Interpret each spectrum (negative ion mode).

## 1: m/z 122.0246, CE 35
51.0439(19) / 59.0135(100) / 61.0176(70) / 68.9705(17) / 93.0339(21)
Composition C6H4NO2-; not identified further. This scan alone may not settle the call. RT = 651 s

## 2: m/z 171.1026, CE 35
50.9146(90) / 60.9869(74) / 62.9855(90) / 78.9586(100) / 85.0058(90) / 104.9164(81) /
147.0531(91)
Best ion formula, uncertain: C9H15O3-. This scan alone may not settle the call. Much of the strong signal is not assigned to this ion. RT = 649 s

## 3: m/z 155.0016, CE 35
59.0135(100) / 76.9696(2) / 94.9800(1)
Best ion formula, uncertain: C3H7O5S-. The call may need more than this one scan. RT = 651 s.
Structure candidates for C3H8O5S [M-H]-, most likely first: LLQ, O=S(=O)(O)CC(O)CO, p=39%; other, p=61%
Assigned peaks: 59.0135: C2H3O2- (CH4O3S lost)

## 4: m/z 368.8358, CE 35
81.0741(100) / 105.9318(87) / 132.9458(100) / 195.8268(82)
Likely inorganic or metal-containing ion. RT = 648 s

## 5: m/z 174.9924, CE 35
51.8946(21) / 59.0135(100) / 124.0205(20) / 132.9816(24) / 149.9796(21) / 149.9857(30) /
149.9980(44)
Precursor loses C2H2O to 132.9816. Formula: undetermined. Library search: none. RT = 650 s

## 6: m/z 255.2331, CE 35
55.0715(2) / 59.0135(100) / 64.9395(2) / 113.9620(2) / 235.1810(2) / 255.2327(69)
C16H31O2-; most likely C16H32O2 as [M-H]-. No structure assigned. RT = 650 s.
Structure candidates for C16H32O2 [M-H]-, most likely first: Tetradecyl acetate, CCCCCCCCCCCCCCOC(C)=O, p=25%; tetradecan-2-yl acetate, CCCCCCCCCCCCC(C)OC(C)=O, p=3%; other, p=72%
Assigned peaks: 59.0135: C2H3O2-; 255.2327: precursor

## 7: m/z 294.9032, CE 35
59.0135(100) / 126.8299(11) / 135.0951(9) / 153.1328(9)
Probably not a sample metabolite as such: salt cluster ion, C4H6O8ClK2-. This scan alone may not settle the call. RT = 648 s

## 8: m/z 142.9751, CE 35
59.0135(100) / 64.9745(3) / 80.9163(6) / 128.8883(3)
Best ion formula, uncertain: C2H4ClO5-. Another ion of the same compound would help confirm this. The spectrum may be mixed. RT = 652 s

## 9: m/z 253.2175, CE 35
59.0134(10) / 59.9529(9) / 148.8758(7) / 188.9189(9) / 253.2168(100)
Best ion formula, uncertain: C16H29O2-. This scan alone may not settle the call. RT = 652 s

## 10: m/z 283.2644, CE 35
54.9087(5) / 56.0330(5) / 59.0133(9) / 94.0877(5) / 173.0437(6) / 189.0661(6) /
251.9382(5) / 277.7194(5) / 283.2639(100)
Composition C18H35O2-; not identified further. RT = 651 s

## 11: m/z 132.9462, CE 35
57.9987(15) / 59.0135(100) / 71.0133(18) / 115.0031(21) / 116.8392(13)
Formula: undetermined. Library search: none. RT = 650 s

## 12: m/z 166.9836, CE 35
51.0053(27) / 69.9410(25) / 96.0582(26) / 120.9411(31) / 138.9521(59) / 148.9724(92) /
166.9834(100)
Likely inorganic or metal-containing ion. This scan alone may not settle the call. RT = 651 s

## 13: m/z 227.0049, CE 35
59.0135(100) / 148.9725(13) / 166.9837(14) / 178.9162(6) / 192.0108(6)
Formula: undetermined. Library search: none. The spectrum may be mixed. RT = 651 s

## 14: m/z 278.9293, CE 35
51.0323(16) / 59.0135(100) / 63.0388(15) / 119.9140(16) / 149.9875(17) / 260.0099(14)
Probably not a sample metabolite as such: salt cluster ion, C4H6O8ClNaK-. This scan alone may not settle the call. RT = 648 s

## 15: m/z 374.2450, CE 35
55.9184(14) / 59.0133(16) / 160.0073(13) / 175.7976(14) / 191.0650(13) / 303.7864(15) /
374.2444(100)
Best ion formula, uncertain: C21H32N3O3-. Another ion of the same compound would help confirm this. RT = 649 s

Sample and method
Source: Vibrio cholerae
Instrument: Thermo Fusion Orbitrap
Sample: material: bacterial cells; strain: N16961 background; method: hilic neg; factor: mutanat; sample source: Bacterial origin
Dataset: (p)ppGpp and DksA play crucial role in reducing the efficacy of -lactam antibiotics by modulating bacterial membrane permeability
